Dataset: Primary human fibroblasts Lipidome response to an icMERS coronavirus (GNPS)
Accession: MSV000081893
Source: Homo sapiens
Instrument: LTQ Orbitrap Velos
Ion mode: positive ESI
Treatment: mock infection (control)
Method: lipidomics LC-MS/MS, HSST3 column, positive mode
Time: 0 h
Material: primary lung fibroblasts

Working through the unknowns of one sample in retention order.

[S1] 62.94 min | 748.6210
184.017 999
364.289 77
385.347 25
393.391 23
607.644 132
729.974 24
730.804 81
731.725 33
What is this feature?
Tentative composition C42H87NO7P+. This scan alone may not settle the call.

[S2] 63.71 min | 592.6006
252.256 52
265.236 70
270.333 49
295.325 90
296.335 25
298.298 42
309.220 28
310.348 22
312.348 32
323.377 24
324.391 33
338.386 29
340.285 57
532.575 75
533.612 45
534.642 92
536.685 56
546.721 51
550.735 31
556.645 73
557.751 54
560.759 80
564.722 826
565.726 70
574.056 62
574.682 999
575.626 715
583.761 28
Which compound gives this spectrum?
Ion formula C39H78NO2+; adduct and structure open. This scan alone may not settle the call. Much of the strong signal is not assigned to this ion.

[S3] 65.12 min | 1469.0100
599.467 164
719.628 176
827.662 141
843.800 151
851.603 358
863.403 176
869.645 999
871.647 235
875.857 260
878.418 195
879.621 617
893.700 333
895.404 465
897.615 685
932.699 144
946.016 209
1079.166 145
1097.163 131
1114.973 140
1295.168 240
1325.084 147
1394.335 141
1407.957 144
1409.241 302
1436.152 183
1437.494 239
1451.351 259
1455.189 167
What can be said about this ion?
Tentative composition C81H146NO17P2+. The selected precursor is its M+2 isotope peak.
